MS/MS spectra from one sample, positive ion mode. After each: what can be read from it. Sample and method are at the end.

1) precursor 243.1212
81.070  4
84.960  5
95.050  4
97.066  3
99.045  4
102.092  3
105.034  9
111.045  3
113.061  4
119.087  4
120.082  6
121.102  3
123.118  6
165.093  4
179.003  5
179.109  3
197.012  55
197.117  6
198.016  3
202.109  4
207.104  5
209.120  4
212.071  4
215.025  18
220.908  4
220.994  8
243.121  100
Small ions: 120.082 C8H10N+, 119.087 C9H11+, 102.092 C5H12NO+, 81.070 C6H9+. Observed at 2.3 min.

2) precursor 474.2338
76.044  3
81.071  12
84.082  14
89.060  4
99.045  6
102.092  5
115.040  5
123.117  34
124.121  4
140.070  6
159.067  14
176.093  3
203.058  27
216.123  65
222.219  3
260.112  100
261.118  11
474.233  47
Tentative composition C22H36NO10+. (p = 0.70). Observed at 2.3 min.
Peaks: 81.071 C6H9+ | 84.082 C5H10N+ | 89.060 C4H9O2+ | 99.045 C5H7O2+ | 102.092 C5H12NO+ | 115.040 C5H7O3+ | 123.117 C9H15+ | 140.070 C7H10NO2+ | 159.067 C10H9NO+• | 203.058 C11H9NO3+• | 216.123 C10H18NO4+ | 260.112 C11H18NO6+ | 474.233 precursor

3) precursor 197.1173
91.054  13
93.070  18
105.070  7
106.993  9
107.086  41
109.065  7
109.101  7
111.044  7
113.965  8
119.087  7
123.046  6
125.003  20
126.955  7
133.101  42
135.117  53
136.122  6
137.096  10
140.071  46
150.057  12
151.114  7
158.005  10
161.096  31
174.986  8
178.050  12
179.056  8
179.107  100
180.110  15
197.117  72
Likely Loliolide, CC1(C)CC(O)CC2(C)OC(=O)C=C12 (C11H16O3, [M+H]+). Likely class: Benzofurans. (p = 0.81). Observed at 2.3 min.
Peaks: 91.054 C7H7+ loss of C4H10O3 | 93.070 C7H9+ loss of C4H8O3 | 105.070 C8H9+ loss of C3H8O3 | 107.086 C8H11+ loss of C3H6O3 | 109.065 C7H9O+ loss of C4H8O2 | 109.101 C8H13+ loss of C3H4O3 | 111.044 C6H7O2+ loss of C5H10O | 133.101 C10H13+ loss of CH2O2 + H2O | 135.117 C10H15+ loss of CH2O3 | 137.096 C9H13O+ loss of C2H4O2 | 161.096 C11H13O+ loss of 2 H2O | 179.107 C11H15O2+ loss of H2O | 197.117 precursor
Ranked candidates for C11H16O3 [M+H]+: Loliolide, CC1(C)CC(O)CC2(C)OC(=O)C=C12 (0.81) | not listed (0.19)

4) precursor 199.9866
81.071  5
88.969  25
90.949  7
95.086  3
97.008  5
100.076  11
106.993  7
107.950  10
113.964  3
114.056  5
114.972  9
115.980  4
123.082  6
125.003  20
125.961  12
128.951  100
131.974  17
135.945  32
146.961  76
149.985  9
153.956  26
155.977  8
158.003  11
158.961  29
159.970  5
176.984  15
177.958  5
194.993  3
Likely inorganic or metal-containing ion. (p = 0.80). Observed at 2.3 min.

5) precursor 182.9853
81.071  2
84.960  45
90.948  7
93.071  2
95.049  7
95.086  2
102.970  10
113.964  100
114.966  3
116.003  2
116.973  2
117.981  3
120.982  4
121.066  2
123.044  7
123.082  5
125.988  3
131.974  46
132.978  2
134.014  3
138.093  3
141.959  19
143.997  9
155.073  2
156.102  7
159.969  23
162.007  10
Likely inorganic or metal-containing ion. (p = 0.80). Observed at 2.3 min.

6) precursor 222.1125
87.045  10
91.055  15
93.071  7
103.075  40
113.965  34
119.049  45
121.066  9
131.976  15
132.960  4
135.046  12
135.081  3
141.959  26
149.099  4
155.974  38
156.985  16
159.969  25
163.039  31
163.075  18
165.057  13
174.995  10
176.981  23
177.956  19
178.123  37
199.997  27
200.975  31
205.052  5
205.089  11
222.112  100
Tentative composition C12H16NO3+. Observed at 2.3 min.

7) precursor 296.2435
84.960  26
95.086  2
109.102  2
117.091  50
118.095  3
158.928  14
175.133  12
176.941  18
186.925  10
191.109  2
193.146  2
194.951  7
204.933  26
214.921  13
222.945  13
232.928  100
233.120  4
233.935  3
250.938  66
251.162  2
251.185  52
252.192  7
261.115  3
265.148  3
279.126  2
Likely inorganic or metal-containing ion. A better scan would help confirm this. (p = 0.75). Observed at 2.4 min.

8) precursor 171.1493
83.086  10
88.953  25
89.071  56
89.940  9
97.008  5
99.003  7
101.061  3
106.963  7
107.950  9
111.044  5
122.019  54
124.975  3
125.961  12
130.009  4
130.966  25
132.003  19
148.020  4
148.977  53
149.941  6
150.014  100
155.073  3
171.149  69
Composition C9H19N2O+; not identified further. Another ion of the same compound would help confirm this. Much of the strong signal is not assigned to this ion. Observed at 2.4 min.

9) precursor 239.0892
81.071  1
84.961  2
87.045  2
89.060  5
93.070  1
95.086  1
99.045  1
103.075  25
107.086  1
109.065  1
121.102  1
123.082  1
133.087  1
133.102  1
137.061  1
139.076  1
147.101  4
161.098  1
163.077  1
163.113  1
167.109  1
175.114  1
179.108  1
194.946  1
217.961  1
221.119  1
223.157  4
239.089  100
[M+Na]+ of C10H16O5; best candidate, uncertain: Lactone G (AA-DEG), O=C1CCCCC(=O)OCCOCCO1. Another ion of the same compound would help confirm this. (p = 0.58). Observed at 2.4 min.
Peaks: 81.071 C6H9+ loss of C4H7NaO5 | 87.045 C4H7O2+ loss of C6H9NaO3 | 89.060 C4H9O2+ loss of C6H7NaO3 | 103.075 C5H11O2+ loss of C5H5NaO3 | 121.102 C9H13+ loss of CH3NaO5 | 133.087 C6H13O3+ loss of C4H3NaO2 | 147.101 C7H15O3+ loss of C3HNaO2 | 239.089 precursor

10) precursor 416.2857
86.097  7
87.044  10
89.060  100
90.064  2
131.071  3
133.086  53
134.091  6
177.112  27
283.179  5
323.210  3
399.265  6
Likely formula C18H38O9 ([M+NH4]+, ion C18H42NO9+). Likely class: Organooxygen compounds. (p = 0.81). Observed at 2.4 min.
Peaks: 87.044 C4H7O2+ | 89.060 C4H9O2+ | 133.086 C6H13O3+ | 177.112 C8H17O4+
Ranked candidates for C18H38O9 [M+NH4]+: 3,6,9,12,15,18,21,24-octaoxahexacosan-1-ol, CCOCCOCCOCCOCCOCCOCCOCCOCCO (0.41) | not listed (0.59)

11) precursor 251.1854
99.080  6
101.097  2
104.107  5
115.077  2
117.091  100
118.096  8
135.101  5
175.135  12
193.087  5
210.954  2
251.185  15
Tentative composition C12H27O5+. A better scan would help confirm this. (p = 0.78). Observed at 2.4 min.
Peaks: 99.080 C6H11O+ loss of C6H16O4 | 117.091 C6H13O2+ loss of C6H14O3 | 135.101 C6H15O3+ loss of C6H12O2 | 251.185 precursor
Ranked candidates for C12H26O5 [M+H]+: Tetrapropylene glycol, CC(O)COC(C)COC(C)COC(C)CO (0.11) | 2,2'-(Oxydimethanediyl)bis(2-ethylpropane-1,3-diol), CCC(CO)(CO)COCC(CC)(CO)CO (0.04) | 3,6,9,12,15-Pentaoxaheptadecane, CCOCCOCCOCCOCCOCC (0.04) | not listed (0.81)

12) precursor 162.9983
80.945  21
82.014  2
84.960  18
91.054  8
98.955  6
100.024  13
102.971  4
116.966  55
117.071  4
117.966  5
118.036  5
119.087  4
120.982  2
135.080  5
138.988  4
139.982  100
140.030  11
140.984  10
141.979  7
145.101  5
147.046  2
Likely inorganic or metal-containing ion. (p = 0.80). Observed at 2.4 min.

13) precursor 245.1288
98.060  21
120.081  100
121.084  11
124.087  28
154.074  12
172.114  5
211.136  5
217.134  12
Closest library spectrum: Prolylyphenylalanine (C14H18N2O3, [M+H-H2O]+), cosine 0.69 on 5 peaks; too weak to name it. Formula candidates: C14H17N2O2+, score 0.81. Assuming C14H17N2O2+: fragment formulas: 217.134 C13H17N2O+, 120.081 C8H10N+, 98.060 C5H8NO+. Neutral losses: CO to 217.134. Observed at 2.4 min.

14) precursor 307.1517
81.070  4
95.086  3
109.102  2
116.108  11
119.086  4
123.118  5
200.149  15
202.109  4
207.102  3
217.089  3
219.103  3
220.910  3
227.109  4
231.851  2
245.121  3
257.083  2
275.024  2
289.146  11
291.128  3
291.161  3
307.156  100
Small ions: 123.118 C9H15+, 119.086 C9H11+, 109.102 C8H13+, 95.086 C7H11+, 81.070 C6H9+. Observed at 2.4 min.

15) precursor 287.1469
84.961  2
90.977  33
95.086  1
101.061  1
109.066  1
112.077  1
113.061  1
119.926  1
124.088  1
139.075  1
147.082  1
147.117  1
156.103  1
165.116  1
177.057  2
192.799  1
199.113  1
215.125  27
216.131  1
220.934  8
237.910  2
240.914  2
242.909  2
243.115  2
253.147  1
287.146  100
Tentative composition C12H24NaO6+. Observed at 2.4 min.

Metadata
Organism or sample type: Zea mays with Bacillus subtilis
Mass spectrometer: Q-Exactive
Study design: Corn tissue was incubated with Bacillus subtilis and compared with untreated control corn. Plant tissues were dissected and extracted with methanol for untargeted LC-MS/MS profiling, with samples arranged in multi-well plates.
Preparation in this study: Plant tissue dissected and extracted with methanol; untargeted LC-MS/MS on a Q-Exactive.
Treatment: Bacillus subtilis inoculation
Material: corn plant tissue
Extract: methanol
Title: Corn-Bacillus Interaction V
Accession: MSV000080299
